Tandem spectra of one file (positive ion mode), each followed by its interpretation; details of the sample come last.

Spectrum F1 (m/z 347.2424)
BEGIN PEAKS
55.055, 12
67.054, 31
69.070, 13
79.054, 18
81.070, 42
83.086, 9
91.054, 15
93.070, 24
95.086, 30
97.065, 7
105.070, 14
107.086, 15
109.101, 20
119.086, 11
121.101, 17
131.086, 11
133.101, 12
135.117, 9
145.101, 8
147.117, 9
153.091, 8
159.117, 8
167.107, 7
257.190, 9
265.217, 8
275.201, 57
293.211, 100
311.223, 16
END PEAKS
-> Likely formula C18H34O6 ([M+H]+, ion C18H35O6+). Likely class: Fatty Acyls. Observed at 154 s.
Structure candidates for C18H34O6 [M+H]+, most likely first: Phloionic acid, O=C(O)CCCCCCCC(O)C(O)CCCCCCCC(=O)O (0.30); none of these (0.70)
Peak assignments: m/z 55.055 C4H7+; m/z 67.054 C5H7+; m/z 69.070 C5H9+; m/z 79.054 C6H7+; m/z 81.070 C6H9+; m/z 83.086 C6H11+; m/z 91.054 C7H7+; m/z 93.070 C7H9+; m/z 95.086 C7H11+; m/z 97.065 C6H9O+; m/z 105.070 C8H9+; m/z 107.086 C8H11+; m/z 109.101 C8H13+; m/z 119.086 C9H11+; m/z 121.101 C9H13+; m/z 131.086 C10H11+; m/z 133.101 C10H13+; m/z 135.117 C10H15+; m/z 145.101 C11H13+; m/z 147.117 C11H15+; m/z 153.091 C9H13O2+ loss of C9H22O4; m/z 159.117 C12H15+ loss of C6H20O6; m/z 167.107 C10H15O2+ loss of C8H20O4; m/z 257.190 C18H25O+ loss of H10O5; m/z 265.217 C17H29O2+ loss of CH6O4; m/z 275.201 C18H27O2+ loss of H8O4; m/z 293.211 C18H29O3+ loss of 3 H2O; m/z 311.223 C18H31O4+ loss of 2 H2O

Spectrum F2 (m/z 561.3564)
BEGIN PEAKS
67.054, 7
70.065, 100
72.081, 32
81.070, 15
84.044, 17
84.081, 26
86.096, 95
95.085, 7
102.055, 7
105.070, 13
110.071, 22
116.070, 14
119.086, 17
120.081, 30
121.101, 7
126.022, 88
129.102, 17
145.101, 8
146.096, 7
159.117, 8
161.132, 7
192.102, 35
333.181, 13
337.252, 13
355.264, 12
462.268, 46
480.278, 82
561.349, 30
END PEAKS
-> Best ion formula, uncertain: C28H53N2O7S+. Observed at 151 s.
Peak assignments: m/z 67.054 C5H7+; m/z 70.065 C4H8N+; m/z 72.081 C4H10N+; m/z 81.070 C6H9+; m/z 84.044 C4H6NO+; m/z 84.081 C5H10N+; m/z 86.096 C5H12N+; m/z 95.085 C7H11+; m/z 102.055 C4H8NO2+; m/z 105.070 C8H9+; m/z 116.070 C5H10NO2+; m/z 119.086 C9H11+; m/z 120.081 C8H10N+; m/z 121.101 C9H13+; m/z 126.022 C2H8NO3S+; m/z 129.102 C6H13N2O+; m/z 145.101 C11H13+; m/z 146.096 C10H12N+; m/z 159.117 C12H15+; m/z 161.132 C12H17+; m/z 192.102 C11H14NO2+; m/z 337.252 C16H37N2O3S+; m/z 462.268 C26H40NO4S+ loss of C2H13NO3; m/z 480.278 C26H42NO5S+ loss of C2H11NO2

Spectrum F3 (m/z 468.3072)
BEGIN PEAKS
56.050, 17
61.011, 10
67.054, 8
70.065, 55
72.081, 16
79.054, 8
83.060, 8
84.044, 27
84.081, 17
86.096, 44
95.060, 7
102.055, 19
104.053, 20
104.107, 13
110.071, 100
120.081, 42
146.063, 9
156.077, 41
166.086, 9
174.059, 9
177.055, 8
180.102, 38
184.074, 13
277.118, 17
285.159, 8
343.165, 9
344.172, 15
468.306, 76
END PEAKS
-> Best ion formula, uncertain: C24H42N3O6+. A better scan would help confirm this. Observed at 148 s.
Peak assignments: m/z 56.050 C3H6N+; m/z 67.054 C5H7+; m/z 70.065 C4H8N+; m/z 72.081 C4H10N+; m/z 79.054 C6H7+; m/z 83.060 C4H7N2+; m/z 84.044 C4H6NO+; m/z 84.081 C5H10N+; m/z 86.096 C5H12N+; m/z 95.060 C5H7N2+; m/z 102.055 C4H8NO2+; m/z 104.107 C5H14NO+; m/z 110.071 C5H8N3+; m/z 120.081 C8H10N+; m/z 156.077 C6H10N3O2+; m/z 166.086 C9H12NO2+; m/z 177.055 C10H9O3+; m/z 180.102 C10H14NO2+; m/z 184.074 C9H12O4+•; m/z 468.306 C24H42N3O6+ (precursor)

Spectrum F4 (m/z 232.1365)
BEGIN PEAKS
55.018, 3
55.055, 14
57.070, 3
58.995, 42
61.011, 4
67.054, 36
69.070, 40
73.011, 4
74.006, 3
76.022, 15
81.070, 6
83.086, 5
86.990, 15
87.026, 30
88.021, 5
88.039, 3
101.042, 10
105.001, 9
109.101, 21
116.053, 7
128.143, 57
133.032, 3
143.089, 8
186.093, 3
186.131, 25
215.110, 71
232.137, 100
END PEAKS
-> [M+H]+ of C11H21NO2S, probably 2-heptyl-1,3-thiazolidine-4-carboxylic acid, CCCCCCCC1NC(C(=O)O)CS1. Likely class: Carboxylic acids and derivatives. Observed at 153 s.
Structure candidates for C11H21NO2S [M+H]+, most likely first: 2-heptyl-1,3-thiazolidine-4-carboxylic acid, CCCCCCCC1NC(C(=O)O)CS1 (0.71); 2-heptan-3-yl-1,3-thiazolidine-4-carboxylic acid, CCCCC(CC)C1NC(C(=O)O)CS1 (0.03); none of these (0.26)
Peak assignments: m/z 55.018 C3H3O+ loss of C8H19NOS; m/z 55.055 C4H7+ loss of C7H15NO2S; m/z 57.070 C4H9+ (piece *CCCC); m/z 58.995 C2H3S+ loss of C9H19NO2; m/z 61.011 C2H5S+ loss of C9H17NO2; m/z 67.054 C5H7+ loss of C6H15NO2S; m/z 69.070 C5H9+ loss of C6H13NO2S; m/z 73.011 C3H5S+ loss of C8H17NO2; m/z 74.006 C2H4NS+ loss of C9H18O2; m/z 76.022 C2H6NS+ loss of C9H16O2; m/z 81.070 C6H9+ loss of C5H13NO2S; m/z 83.086 C6H11+ loss of C5H11NO2S; m/z 86.990 C3H3OS+ loss of C8H19NO; m/z 87.026 C4H7S+ loss of C7H15NO2; m/z 88.021 C3H6NS+ loss of C8H16O2; m/z 88.039 C3H6NO2+ loss of C8H16S; m/z 101.042 C5H9S+ loss of C6H13NO2; m/z 105.001 C3H5O2S+ loss of C8H17N; m/z 109.101 C8H13+ loss of C3H9NO2S; m/z 116.053 C5H10NS+ loss of C6H12O2; m/z 128.143 C8H18N+ loss of C3H4O2S; m/z 133.032 C5H9O2S+ loss of C6H13N; m/z 143.089 C8H15S+ loss of C3H7NO2; m/z 186.131 C10H20NS+ loss of CH2O2; m/z 215.110 C11H19O2S+ loss of NH3; m/z 232.137 C11H22NO2S+ (precursor)

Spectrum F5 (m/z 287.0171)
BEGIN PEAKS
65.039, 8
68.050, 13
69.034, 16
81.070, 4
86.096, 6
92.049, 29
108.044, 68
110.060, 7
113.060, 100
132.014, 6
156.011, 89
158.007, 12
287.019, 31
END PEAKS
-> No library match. No formula scored well. Low-mass fragments fit 110.060 C6H8NO+, 108.044 C6H6NO+, 86.096 C5H12N+, 69.034 C4H5O+, 68.050 C4H6N+, 65.039 C5H5+. Observed at 148 s.

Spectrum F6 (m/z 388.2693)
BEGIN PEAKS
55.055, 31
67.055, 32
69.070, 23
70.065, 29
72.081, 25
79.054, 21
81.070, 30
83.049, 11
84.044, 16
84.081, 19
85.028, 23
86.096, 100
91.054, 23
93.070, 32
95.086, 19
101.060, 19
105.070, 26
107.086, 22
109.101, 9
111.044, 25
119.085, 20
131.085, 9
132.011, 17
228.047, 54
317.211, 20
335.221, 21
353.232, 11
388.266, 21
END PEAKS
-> Best ion formula, uncertain: C20H38NO6+. Another ion of the same compound would help confirm this. Observed at 151 s.
Peak assignments: m/z 55.055 C4H7+; m/z 67.055 C5H7+; m/z 69.070 C5H9+; m/z 70.065 C4H8N+; m/z 72.081 C4H10N+; m/z 79.054 C6H7+; m/z 81.070 C6H9+; m/z 83.049 C5H7O+; m/z 84.044 C4H6NO+; m/z 84.081 C5H10N+; m/z 85.028 C4H5O2+; m/z 86.096 C5H12N+; m/z 91.054 C7H7+; m/z 93.070 C7H9+; m/z 95.086 C7H11+; m/z 101.060 C5H9O2+; m/z 105.070 C8H9+; m/z 107.086 C8H11+; m/z 109.101 C8H13+; m/z 111.044 C6H7O2+; m/z 119.085 C9H11+; m/z 131.085 C10H11+; m/z 317.211 C20H29O3+ loss of H9NO3; m/z 335.221 C20H31O4+ loss of 2 H2O + NH3; m/z 353.232 C20H33O5+ loss of H2O + NH3; m/z 388.266 C20H38NO6+ (precursor)

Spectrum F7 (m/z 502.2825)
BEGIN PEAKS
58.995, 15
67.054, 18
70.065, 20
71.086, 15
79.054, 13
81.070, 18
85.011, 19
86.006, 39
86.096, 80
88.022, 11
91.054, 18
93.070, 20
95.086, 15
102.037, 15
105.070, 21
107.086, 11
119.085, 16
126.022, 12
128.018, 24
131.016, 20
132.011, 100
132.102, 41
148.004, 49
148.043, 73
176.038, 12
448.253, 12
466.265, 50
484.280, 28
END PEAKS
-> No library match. Candidate ion formulas, none certain: C25H44NO7S+ 0.27. Low-mass fragments fit 132.102 C6H14NO2+, 119.085 C9H11+, 107.086 C8H11+, 105.070 C8H9+, 95.086 C7H11+, 93.070 C7H9+, 91.054 C7H7+, 86.096 C5H12N+, 81.070 C6H9+, 79.054 C6H7+, 71.086 C5H11+, 70.065 C4H8N+, 67.054 C5H7+. Possible markers: 91.054 (benzyl or tropylium), 86.096 (leucine or isoleucine immonium), 70.065 (proline immonium). Observed at 154 s.

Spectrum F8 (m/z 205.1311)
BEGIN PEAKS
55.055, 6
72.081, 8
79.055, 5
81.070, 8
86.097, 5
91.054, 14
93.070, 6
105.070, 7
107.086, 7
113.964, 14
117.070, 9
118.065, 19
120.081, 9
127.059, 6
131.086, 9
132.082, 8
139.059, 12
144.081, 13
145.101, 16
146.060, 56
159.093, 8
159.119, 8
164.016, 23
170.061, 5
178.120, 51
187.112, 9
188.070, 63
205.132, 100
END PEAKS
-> Best ion formula, uncertain: C10H18N2NaO+. Observed at 152 s.

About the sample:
Sample origin: Mus musculus
MS platform: Q Exactive
Preparation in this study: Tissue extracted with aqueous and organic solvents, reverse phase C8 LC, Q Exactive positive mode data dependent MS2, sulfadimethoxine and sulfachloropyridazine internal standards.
Distance from anus: 25 cm
Method: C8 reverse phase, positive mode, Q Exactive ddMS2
Time: 89 days post infection
Setting: jejunum
Material: small intestine tissue
Treatment: Trypanosoma cruzi infection
Health: Chagas disease
Study: Mice GIMap Small-Intestine Positive
